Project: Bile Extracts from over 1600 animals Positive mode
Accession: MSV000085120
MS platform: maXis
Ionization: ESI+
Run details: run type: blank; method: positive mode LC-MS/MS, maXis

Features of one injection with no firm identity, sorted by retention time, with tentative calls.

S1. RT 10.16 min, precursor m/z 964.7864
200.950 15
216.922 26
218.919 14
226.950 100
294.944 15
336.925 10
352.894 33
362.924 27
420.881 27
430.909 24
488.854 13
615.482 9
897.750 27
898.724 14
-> Reads as salt cluster ion (C13H13O26ClNa15+). This scan alone may not settle the call.

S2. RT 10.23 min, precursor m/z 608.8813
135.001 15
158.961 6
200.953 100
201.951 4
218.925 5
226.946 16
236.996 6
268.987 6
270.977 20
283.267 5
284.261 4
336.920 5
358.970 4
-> Likely inorganic or metal-containing ion.

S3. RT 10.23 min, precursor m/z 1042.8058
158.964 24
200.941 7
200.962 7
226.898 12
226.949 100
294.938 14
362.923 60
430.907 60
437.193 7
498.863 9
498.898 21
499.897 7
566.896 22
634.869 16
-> Reads as salt cluster ion (C15H11O26F6Na14+).

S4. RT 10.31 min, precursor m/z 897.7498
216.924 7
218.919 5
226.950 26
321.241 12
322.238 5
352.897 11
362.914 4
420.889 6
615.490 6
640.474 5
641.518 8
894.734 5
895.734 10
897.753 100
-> Tentative composition C55H102NaO7+. This scan alone may not settle the call.

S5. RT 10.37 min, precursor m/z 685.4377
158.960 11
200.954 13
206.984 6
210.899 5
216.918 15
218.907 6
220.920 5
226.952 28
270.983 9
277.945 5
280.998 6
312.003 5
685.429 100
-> Likely siloxane background ion. This scan alone may not settle the call.

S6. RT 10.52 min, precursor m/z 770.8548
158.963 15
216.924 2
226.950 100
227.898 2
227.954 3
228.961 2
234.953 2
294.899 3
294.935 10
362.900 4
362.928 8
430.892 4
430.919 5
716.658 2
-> Reads as salt cluster ion (C11H7O18F6Na10+).

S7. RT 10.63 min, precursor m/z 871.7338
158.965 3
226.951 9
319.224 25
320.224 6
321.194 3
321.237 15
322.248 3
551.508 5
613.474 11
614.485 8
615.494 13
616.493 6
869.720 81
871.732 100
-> Tentative composition C53H100NaO7+.

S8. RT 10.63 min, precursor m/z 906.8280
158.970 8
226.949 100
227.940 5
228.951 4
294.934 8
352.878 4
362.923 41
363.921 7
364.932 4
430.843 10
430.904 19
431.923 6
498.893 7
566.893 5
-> Reads as salt cluster ion (C13H13O26Na14+). This scan alone may not settle the call.

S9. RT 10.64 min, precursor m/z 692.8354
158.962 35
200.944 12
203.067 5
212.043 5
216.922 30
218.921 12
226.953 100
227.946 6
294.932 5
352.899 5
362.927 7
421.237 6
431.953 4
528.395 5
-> Likely inorganic or metal-containing ion.

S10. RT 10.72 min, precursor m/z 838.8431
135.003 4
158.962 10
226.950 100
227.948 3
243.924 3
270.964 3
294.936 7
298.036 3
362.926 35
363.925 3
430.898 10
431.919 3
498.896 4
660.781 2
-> Reads as salt cluster ion (C12H8O20F6Na11+).

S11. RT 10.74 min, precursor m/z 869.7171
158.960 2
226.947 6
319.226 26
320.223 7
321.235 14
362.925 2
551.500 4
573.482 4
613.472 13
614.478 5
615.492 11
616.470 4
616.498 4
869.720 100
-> Tentative composition C53H98NaO7+. The call may need more than this one scan.

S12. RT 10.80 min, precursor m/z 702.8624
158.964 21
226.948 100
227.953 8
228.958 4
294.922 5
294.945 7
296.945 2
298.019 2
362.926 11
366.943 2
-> Reads as salt cluster ion (C7H14O21P2Na9+). This scan alone may not settle the call.

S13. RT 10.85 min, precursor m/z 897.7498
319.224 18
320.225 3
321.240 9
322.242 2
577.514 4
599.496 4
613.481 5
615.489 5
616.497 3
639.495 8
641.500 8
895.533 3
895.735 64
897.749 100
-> Tentative composition C55H102NaO7+.

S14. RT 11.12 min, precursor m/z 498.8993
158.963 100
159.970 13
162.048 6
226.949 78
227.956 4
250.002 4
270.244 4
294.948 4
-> Likely inorganic or metal-containing ion.

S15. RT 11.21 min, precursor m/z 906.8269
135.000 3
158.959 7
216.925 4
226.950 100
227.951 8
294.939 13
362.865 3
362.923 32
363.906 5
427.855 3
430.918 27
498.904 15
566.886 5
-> Reads as salt cluster ion (C13H13O26Na14+).

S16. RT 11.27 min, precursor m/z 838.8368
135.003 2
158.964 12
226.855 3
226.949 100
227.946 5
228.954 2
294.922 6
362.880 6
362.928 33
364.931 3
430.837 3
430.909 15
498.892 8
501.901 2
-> Reads as salt cluster ion (C12H8O20F6Na11+).

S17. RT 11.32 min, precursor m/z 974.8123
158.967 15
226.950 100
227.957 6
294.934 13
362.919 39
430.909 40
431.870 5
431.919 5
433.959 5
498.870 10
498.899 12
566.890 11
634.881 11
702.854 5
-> Tentative composition C63H108NO6+. This scan alone may not settle the call. Some main peaks are unassigned, so the spectrum may be mixed.

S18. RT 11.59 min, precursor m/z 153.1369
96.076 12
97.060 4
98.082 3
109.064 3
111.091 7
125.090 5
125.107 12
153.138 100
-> Ion formula C9H17N2+; adduct and structure open. This scan alone may not settle the call.

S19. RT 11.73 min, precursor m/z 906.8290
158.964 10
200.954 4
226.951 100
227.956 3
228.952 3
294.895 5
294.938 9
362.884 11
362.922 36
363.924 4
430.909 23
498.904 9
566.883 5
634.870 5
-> Reads as salt cluster ion (C13H13O26Na14+).

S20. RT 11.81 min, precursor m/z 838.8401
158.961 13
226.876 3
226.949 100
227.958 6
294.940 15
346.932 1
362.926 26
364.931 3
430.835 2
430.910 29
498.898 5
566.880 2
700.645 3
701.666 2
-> Reads as salt cluster ion (C12H8O20F6Na11+).

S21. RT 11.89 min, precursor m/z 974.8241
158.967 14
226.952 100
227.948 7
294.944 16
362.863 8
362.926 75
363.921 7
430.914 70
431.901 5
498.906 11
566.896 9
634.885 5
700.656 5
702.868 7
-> Tentative composition C63H108NO6+. This scan alone may not settle the call. Some main peaks are unassigned, so the spectrum may be mixed.

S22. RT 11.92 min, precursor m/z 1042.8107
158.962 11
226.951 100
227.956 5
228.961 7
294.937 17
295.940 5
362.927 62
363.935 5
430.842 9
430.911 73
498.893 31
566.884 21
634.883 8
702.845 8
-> Reads as salt cluster ion (C15H13O28F3Na15+).

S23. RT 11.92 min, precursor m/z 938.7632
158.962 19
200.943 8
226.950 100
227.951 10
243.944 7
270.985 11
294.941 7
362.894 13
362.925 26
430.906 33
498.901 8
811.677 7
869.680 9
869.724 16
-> Reads as salt cluster ion (C10H17O27P2Na10K2+). This scan alone may not settle the call.

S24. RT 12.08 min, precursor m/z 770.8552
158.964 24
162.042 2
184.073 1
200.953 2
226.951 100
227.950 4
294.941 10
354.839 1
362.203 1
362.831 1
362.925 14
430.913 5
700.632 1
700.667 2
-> Reads as salt cluster ion (C11H7O18F6Na10+). This scan alone may not settle the call.

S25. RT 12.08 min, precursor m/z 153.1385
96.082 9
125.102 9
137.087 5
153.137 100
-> Tentative composition C9H17N2+.

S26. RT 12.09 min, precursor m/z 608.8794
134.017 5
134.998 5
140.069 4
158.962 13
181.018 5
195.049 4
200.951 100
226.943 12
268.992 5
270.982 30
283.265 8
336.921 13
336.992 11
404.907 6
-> Likely inorganic or metal-containing ion.

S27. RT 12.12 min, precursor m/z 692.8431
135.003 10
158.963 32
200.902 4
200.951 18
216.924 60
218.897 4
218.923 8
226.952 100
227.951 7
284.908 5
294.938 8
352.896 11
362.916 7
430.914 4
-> Likely inorganic or metal-containing ion.

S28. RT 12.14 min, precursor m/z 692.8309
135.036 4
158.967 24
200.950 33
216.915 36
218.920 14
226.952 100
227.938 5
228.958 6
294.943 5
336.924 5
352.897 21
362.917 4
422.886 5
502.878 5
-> Likely inorganic or metal-containing ion.

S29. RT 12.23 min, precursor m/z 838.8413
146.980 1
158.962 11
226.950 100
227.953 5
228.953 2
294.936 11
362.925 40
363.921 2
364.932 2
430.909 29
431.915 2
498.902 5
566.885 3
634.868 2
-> Reads as salt cluster ion (C12H8O20F6Na11+).

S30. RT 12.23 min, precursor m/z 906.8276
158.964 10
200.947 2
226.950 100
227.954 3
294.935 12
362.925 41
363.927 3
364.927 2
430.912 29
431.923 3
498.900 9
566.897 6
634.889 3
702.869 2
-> Reads as salt cluster ion (C13H13O26Na14+).

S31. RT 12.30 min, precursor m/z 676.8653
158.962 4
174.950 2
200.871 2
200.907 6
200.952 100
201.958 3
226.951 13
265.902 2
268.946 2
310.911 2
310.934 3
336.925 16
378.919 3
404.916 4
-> Likely inorganic or metal-containing ion.
